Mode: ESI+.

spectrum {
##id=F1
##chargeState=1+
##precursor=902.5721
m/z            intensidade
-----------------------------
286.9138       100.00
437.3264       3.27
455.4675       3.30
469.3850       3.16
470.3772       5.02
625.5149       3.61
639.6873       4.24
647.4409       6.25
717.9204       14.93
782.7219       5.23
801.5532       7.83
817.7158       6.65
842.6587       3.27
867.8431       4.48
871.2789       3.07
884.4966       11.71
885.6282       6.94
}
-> Ion formula probably C47H85NO13P+. Some main peaks are unassigned, so the spectrum may be mixed. tR 2719 s.

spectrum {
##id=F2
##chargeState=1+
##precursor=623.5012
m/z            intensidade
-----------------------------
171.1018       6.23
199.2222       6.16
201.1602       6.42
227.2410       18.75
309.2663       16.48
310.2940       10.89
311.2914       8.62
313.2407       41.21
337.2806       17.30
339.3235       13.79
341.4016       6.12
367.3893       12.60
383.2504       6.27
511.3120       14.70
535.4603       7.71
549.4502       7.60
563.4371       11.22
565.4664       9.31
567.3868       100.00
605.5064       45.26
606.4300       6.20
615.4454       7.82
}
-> Composition C41H67O4+; not identified further. This scan alone may not settle the call. Some main peaks are unassigned, so the spectrum may be mixed. tR 2644 s.

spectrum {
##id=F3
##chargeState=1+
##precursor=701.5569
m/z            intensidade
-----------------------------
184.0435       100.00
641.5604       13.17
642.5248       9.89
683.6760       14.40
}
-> Probably SM 34:2;O2, C39H77N2O6P, as [M+H]+. This scan alone may not settle the call. (p = 0.84). tR 2732 s.

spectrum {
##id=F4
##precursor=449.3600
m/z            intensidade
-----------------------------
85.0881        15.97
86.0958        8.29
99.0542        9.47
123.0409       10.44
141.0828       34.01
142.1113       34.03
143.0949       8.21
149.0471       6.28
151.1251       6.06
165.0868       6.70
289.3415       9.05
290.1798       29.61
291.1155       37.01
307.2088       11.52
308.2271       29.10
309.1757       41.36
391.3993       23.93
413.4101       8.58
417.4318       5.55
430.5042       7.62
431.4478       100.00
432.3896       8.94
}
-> Small ions: 99.0542 C4H7N2O+, 86.0958 C5H12N+. tR 2666 s.

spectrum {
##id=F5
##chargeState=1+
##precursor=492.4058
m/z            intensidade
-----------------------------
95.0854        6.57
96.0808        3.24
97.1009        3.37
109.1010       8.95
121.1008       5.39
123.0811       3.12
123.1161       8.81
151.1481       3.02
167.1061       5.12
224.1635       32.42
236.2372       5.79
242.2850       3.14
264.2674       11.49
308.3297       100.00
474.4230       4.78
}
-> Candidate ion formulas, none certain: C27H58NO4S+, score 0.57; C30H54NO4+, score 0.20. If C27H58NO4S+: fragment formulas: 308.3297 C21H42N+, 264.2674 C18H34N+, 236.2372 C16H30N+, 224.1635 C13H22NO2+, 167.1061 C10H15O2+, 123.1161 C9H15+, 121.1008 C9H13+, 109.1010 C8H13+, 95.0854 C7H11+. tR 2698 s.

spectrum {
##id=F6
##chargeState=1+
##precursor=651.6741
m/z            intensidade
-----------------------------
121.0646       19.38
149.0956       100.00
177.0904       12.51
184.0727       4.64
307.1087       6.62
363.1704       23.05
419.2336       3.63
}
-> Ion formula probably C42H87N2O2+. (p = 0.80). tR 2656 s.
Assigned peaks: 149.0956 C10H13O+ | 121.0646 C8H9O+

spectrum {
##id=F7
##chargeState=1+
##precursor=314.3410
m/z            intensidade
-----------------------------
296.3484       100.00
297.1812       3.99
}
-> Ion formula probably C20H44NO+. This scan alone may not settle the call. Some main peaks are unassigned, so the spectrum may be mixed. tR 2694 s.

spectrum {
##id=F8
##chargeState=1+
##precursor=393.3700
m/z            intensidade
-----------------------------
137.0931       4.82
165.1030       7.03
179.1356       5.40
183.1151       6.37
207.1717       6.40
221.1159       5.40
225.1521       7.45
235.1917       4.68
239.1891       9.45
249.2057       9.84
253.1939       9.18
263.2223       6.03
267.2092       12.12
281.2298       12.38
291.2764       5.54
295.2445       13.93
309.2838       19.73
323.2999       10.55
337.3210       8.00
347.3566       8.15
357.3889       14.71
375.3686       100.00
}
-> Ion formula probably C26H49O2+. This scan alone may not settle the call. Some main peaks are unassigned, so the spectrum may be mixed. tR 2670 s.

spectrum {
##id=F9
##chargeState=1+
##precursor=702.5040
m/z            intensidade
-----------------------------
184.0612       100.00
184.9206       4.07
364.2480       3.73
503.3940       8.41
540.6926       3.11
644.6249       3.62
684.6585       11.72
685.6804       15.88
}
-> Ion formula probably C38H73NO8P+. This scan alone may not settle the call. tR 2637 s.

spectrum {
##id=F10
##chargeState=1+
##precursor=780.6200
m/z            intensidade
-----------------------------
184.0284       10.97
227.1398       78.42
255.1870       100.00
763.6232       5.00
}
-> Composition C42H86NO11+; not identified further. This scan alone may not settle the call. Some main peaks are unassigned, so the spectrum may be mixed. tR 2748 s.

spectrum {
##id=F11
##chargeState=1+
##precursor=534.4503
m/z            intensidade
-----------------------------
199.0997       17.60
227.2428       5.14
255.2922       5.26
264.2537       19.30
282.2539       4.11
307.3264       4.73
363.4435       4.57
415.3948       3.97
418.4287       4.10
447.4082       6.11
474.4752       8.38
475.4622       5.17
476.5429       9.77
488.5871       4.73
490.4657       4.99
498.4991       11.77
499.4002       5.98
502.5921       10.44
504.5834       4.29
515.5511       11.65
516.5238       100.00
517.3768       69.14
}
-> Ion formula probably C33H60NO4+. This scan alone may not settle the call. Some main peaks are unassigned, so the spectrum may be mixed. tR 2695 s.

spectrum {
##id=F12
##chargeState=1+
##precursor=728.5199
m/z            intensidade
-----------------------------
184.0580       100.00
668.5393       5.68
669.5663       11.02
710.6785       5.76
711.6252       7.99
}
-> Ion formula probably C40H75NO8P+. tR 2706 s.

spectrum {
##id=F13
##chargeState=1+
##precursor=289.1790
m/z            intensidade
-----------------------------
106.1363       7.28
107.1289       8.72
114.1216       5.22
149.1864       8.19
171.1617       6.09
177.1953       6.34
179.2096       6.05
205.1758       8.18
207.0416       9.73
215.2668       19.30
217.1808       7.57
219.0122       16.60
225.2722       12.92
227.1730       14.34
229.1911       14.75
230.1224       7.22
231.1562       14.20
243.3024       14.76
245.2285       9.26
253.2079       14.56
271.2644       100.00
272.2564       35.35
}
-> Composition C18H25O3+; not identified further. This scan alone may not settle the call. Some main peaks are unassigned, so the spectrum may be mixed. tR 2715 s.

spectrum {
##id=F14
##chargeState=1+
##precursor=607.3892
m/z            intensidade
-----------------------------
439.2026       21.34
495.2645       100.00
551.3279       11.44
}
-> Ion C38H56O4P+, likely [M+H]+ of C38H55O4P; structure open. (p = 0.88). tR 2736 s.
Candidates for C38H55O4P [M+H]+, with the chance of each: CC(C)(C)c1ccc(OP(=O)(Oc2ccc(C(C)(C)C)cc2C(C)(C)C)Oc2ccc(C(C)(C)C)cc2C(C)(C)C)cc1 (in silico): 0.16 | (2-tert-butylphenyl) bis(2,4-ditert-butylphenyl) phosphate, CC(C)(C)c1ccc(OP(=O)(Oc2ccccc2C(C)(C)C)Oc2ccc(C(C)(C)C)cc2C(C)(C)C)c(C(C)(C)C)c1: 0.04 | none of these: 0.80
Assigned peaks: 551.3279 C34H48O4P+ (C4H8 lost) | 495.2645 C30H40O4P+ | 439.2026 C26H32O4P+

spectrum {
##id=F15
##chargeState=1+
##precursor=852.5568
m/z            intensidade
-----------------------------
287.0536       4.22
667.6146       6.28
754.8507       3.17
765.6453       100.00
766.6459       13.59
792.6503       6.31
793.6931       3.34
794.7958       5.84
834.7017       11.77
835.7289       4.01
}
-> Ion formula probably C43H83NO13P+. Another ion of the same compound would help confirm this. Some main peaks are unassigned, so the spectrum may be mixed. tR 2645 s.

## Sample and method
Sample origin: Homo sapiens
Mass spectrometer: LTQ Orbitrap Velos
Sample metadata: method: lipidomics LC-MS/MS, HSST3 column, positive mode; treatment: mock infection (control); material: primary lung fibroblasts; time: 0 h
Study: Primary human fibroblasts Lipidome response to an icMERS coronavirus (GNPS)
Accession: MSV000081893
